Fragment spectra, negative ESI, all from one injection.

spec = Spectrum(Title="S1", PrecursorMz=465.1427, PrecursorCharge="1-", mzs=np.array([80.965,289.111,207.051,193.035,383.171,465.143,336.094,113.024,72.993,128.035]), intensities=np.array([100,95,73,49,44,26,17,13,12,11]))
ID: Tentative composition C19H29O11S-. Estimated probability 0.51. Retention time: 3.1 min. Energy setting: 30.
Peaks: 465.143 = C19H29O11S- (precursor) | 383.171 = C19H27O8- (loss of H2O3S) | 289.111 = C13H21O5S- | 207.051 = C7H11O7- | 193.035 = C6H9O7- | 113.024 = C5H5O3- | 80.965 = HO3S- | 72.993 = C2HO3-

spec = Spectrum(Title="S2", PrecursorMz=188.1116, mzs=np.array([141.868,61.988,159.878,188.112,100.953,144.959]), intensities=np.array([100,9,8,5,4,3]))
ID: Composition C8H15N2O3-; not identified further. The selected precursor is its M+1 isotope peak. The spectrum may be mixed. Retention time: 2.2 min. Energy setting: 30.

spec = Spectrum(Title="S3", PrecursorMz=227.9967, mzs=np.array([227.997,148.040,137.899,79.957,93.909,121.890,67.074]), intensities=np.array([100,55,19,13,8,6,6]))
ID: C8H6NO5S-; most likely C8H7NO5S as [M-H]-. No structure assigned. A better scan would help confirm this. Estimated probability 0.81. Retention time: 2.0 min. Energy setting: 30.
Peaks: 227.997 = C8H6NO5S- (precursor) | 148.040 = C8H6NO2- (loss of SO3)

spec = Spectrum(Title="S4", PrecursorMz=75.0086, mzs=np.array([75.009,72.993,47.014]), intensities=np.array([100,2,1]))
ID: Composition C2H3O3-; not identified further. May be an in-source fragment. Retention time: 2.7 min. Energy setting: 30.

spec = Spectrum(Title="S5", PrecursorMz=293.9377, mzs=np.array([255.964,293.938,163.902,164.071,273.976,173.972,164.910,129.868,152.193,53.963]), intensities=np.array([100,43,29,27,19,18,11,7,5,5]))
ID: Likely inorganic or metal-containing ion. Estimated probability 0.80. Retention time: 1.8 min. Energy setting: 30.

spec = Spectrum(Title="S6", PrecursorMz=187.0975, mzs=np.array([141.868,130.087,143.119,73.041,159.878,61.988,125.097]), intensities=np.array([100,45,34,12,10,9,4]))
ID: Likely inorganic or metal-containing ion. A better scan would help confirm this. Estimated probability 0.67. The spectrum may be mixed. Retention time: 2.6 min. Energy setting: 30.

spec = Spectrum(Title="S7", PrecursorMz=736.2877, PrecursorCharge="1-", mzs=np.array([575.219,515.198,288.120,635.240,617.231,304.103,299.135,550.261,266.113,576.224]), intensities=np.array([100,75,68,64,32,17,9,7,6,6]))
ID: Formula: undetermined. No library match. Retention time: 2.9 min. Energy setting: 30.

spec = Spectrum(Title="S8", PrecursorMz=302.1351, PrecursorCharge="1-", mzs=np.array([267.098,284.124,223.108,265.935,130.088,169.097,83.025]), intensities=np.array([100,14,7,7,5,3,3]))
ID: [M-H]- of C12H21N3O6; a weak lead is Asp-Ala-Val, CC(NC(=O)C(N)CC(=O)O)C(=O)NC(C(=O)O)C(C)C or something close to it. Estimated probability 0.52. Retention time: 3.0 min. Energy setting: 30.
Ranked candidates for C12H21N3O6 [M-H]-: Asp-Ala-Val, CC(NC(=O)C(N)CC(=O)O)C(=O)NC(C(=O)O)C(C)C, p=32% | Asp-Val-Ala, CC(NC(=O)C(NC(=O)C(N)CC(=O)O)C(C)C)C(=O)O, p=4% | other, p=64%
Peaks: 284.124 = C12H18N3O5- (loss of H2O) | 267.098 = C12H15N2O5- (loss of H2O + NH3) | 223.108 = C11H15N2O3- (loss of CH5NO3) | 130.088 = C6H12NO2-

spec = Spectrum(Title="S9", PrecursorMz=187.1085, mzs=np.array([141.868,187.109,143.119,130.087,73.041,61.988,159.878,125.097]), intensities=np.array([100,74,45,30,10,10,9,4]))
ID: Composition C8H15N2O3-; not identified further. The spectrum may be mixed. Retention time: 2.2 min. Energy setting: 30.

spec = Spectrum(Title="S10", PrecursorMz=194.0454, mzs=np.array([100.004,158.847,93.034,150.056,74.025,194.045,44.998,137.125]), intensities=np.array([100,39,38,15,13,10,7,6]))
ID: Losses from the precursor: CO2 to 150.056. Formula: undetermined. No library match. Retention time: 2.8 min. Energy setting: 30.

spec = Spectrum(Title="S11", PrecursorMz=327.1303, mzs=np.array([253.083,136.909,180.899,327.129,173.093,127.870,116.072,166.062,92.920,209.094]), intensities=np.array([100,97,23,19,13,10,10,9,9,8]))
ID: Formula: undetermined. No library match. Retention time: 2.1 min. Energy setting: 30.

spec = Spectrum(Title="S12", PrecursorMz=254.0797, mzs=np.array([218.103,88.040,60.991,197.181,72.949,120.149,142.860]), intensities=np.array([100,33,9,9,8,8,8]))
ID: [M+Cl]- of C9H17NO5; best candidate, uncertain: pantothenic acid, CC(C)(CO)C(O)C(=O)NCCC(=O)O. Estimated probability 0.53. Retention time: 2.2 min. Energy setting: 30.
Ranked candidates for C9H17NO5 [M+Cl]-: pantothenic acid, CC(C)(CO)C(O)C(=O)NCCC(=O)O, p=53% | other, p=47%
Peaks: 218.103 = C9H16NO5- (loss of HCl) | 88.040 = C3H6NO2-

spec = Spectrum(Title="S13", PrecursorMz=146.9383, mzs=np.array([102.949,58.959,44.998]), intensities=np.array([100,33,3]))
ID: Likely iron adduct ion: FeC2H3O4-. Estimated probability 0.97. Retention time: 2.2 min. Energy setting: 30.

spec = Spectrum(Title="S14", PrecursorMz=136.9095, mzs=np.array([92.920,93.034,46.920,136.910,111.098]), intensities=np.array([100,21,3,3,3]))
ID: Losses from the precursor: CO2 to 92.920. Formula: undetermined. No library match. Retention time: 2.3 min. Energy setting: 30.

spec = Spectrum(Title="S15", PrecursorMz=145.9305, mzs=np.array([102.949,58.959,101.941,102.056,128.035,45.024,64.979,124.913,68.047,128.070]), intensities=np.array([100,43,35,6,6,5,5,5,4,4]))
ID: Likely inorganic or metal-containing ion. Estimated probability 0.80. Retention time: 2.4 min. Energy setting: 30.

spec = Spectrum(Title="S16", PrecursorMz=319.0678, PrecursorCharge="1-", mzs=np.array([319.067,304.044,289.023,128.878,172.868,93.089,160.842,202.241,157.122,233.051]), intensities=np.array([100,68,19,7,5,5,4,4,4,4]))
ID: Formula candidates: C13H11N4O6- (score 0.13, explains 26%). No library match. Retention time: 2.8 min. Energy setting: 30.

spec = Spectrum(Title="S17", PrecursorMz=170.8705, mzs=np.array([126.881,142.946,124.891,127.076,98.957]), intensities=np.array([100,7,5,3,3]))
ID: Likely inorganic or metal-containing ion. Estimated probability 0.80. Retention time: 2.1 min. Energy setting: 30.

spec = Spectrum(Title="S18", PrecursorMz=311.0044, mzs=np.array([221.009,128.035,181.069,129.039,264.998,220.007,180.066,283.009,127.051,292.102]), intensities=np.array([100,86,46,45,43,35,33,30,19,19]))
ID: Losses from the precursor: CO to 283.009, CH2O2 to 264.998. Formula: undetermined. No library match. Retention time: 2.0 min. Energy setting: 30.

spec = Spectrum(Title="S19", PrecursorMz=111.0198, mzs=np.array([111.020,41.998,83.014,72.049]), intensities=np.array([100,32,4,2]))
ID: C4H3N2O2-; most likely C4H4N2O2 as [M-H]-. No structure assigned. Estimated probability 0.78. Retention time: 2.7 min. Energy setting: 30.
Peaks: 111.020 = C4H3N2O2- (precursor) | 41.998 = CNO- (loss of C3H3NO)

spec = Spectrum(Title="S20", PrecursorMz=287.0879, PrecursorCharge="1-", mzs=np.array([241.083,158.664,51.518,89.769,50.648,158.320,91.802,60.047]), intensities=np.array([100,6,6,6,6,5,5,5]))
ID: Composition C11H15N2O7-; not identified further. A better scan would help confirm this. Estimated probability 0.98. Retention time: 2.0 min. Energy setting: 30.
Peaks: 241.083 = C10H13N2O5- (loss of CH2O2)

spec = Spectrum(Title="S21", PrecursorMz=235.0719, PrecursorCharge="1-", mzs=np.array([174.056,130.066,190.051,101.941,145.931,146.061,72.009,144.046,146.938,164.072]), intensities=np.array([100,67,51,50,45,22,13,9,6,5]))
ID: [M-H]- of C11H12N2O4; best candidate, uncertain: Formylkynurenine, NC(CC(=O)c1ccccc1NC=O)C(=O)O. Estimated probability 0.63. Retention time: 1.8 min. Energy setting: 30.
Ranked candidates for C11H12N2O4 [M-H]-: Formylkynurenine, NC(CC(=O)c1ccccc1NC=O)C(=O)O, p=63% | NC(=O)C(=O)NC(Cc1ccccc1)C(=O)O (in silico), p=4% | O=C(O)C(Cc1ccccc1)N1C=C(O)ON1, p=3% | O=C(C=NO)NC(Cc1ccccc1)C(=O)O (in silico), p=3% | other, p=27%
Peaks: 190.051 = C10H8NO3- (loss of CH3NO) | 174.056 = C10H8NO2- (loss of CH3NO2) | 164.072 = C9H10NO2- (loss of C2HNO2) | 146.061 = C9H8NO- (loss of C2H3NO3) | 144.046 = C9H6NO- (loss of C2H5NO3) | 130.066 = C9H8N- | 72.009 = C2H2NO2-

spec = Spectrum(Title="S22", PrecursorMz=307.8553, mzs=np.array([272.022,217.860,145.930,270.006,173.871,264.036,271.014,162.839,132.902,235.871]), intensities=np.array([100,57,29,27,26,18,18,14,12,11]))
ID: Likely inorganic or metal-containing ion. Estimated probability 0.80. The spectrum may be mixed. Retention time: 2.3 min. Energy setting: 30.

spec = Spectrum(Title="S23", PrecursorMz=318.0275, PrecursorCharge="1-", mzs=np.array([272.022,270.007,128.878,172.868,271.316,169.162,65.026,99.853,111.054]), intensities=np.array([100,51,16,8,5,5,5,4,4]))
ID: Losses from the precursor: CH2O2 to 272.022. Formula candidates: C11H12NO8S- (score 0.45, explains 49%). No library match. Retention time: 2.2 min. Energy setting: 30.

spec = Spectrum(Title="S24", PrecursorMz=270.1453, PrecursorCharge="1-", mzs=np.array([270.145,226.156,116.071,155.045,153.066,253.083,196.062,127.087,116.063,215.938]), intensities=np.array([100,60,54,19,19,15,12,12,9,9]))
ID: [M-H]- of C12H21N3O4; probably Pro-Gly-Val, CC(C)C(NC(=O)CNC(=O)C1CCCN1)C(=O)O or a near isomer. Estimated probability 0.73. Retention time: 2.1 min. Energy setting: 30.
Ranked candidates for C12H21N3O4 [M-H]-: Pro-Gly-Val, CC(C)C(NC(=O)CNC(=O)C1CCCN1)C(=O)O, p=73% | other, p=27%
Peaks: 270.145 = C12H20N3O4- (precursor) | 226.156 = C11H20N3O2- (loss of CO2) | 196.062 = C9H10NO4- (loss of C3H10N2) | 155.045 = C6H7N2O3- | 153.066 = C7H9N2O2- | 127.087 = C6H11N2O- | 116.071 = C5H10NO2- | 116.063 = C9H8-•

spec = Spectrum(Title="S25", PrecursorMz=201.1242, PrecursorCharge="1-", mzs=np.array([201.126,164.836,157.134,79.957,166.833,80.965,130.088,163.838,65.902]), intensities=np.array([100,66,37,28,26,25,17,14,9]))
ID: Losses from the precursor: CO2 to 157.134. Formula: undetermined. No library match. The spectrum may be mixed. Retention time: 2.5 min. Energy setting: 30.

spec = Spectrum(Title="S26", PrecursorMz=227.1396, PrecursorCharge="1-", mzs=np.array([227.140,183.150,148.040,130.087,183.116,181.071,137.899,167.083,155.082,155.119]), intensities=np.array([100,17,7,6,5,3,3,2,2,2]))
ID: [M-H]- of C11H20N2O3; a weak lead is Pro-ile, CCC(C)C(NC(=O)C1CCCN1)C(=O)O or something close to it. Likely class: Carboxylic acids and derivatives. Estimated probability 0.52. Retention time: 3.0 min. Energy setting: 30.
Ranked candidates for C11H20N2O3 [M-H]-: Pro-ile, CCC(C)C(NC(=O)C1CCCN1)C(=O)O, p=52% | other, p=48%
Peaks: 227.140 = C11H19N2O3- (precursor) | 183.150 = C10H19N2O- (loss of CO2) | 167.083 = C8H11N2O2- (loss of C3H8O) | 155.119 = C8H15N2O- (loss of C3H4O2) | 155.082 = C7H11N2O2- (loss of C4H8O) | 130.087 = C6H12NO2- (loss of C5H7NO)

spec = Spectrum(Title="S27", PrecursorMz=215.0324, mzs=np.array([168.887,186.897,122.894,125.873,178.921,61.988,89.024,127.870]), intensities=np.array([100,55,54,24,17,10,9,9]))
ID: Likely inorganic or metal-containing ion. Estimated probability 0.80. Retention time: 1.9 min. Energy setting: 30.

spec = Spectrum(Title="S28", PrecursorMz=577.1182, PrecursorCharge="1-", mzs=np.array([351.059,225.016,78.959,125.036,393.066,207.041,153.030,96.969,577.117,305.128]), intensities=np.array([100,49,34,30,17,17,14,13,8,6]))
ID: Formula: undetermined. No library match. Retention time: 2.9 min. Energy setting: 30.

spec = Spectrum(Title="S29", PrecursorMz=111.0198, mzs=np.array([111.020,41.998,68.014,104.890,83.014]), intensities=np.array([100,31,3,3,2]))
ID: [M-H]- of C4H4N2O2; a weak lead is Uracil, O=c1cc[nH]c(=O)[nH]1 or something close to it. Estimated probability 0.63. Retention time: 2.0 min. Energy setting: 30.
Ranked candidates for C4H4N2O2 [M-H]-: Uracil, O=c1cc[nH]c(=O)[nH]1, p=48% | other, p=52%
Peaks: 111.020 = C4H3N2O2- (precursor) | 68.014 = C3H2NO- (loss of HNCO) | 41.998 = CNO- (loss of C3H3NO)

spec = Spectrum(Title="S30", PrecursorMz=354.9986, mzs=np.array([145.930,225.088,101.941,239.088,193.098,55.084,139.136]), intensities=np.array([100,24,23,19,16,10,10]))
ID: Likely inorganic or metal-containing ion. Estimated probability 0.80. Retention time: 1.9 min. Energy setting: 30.

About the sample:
Organism: Mus musculus
Instrument: Thermo Orbitrap Exploris 120
Dose: 24 mg/kg
Extract: 80% methanol-water
Material: ileal contents
Treatment: sodium fluoride (gavage)
Strain: C57BL/6J
Time: 8 weeks
Dataset: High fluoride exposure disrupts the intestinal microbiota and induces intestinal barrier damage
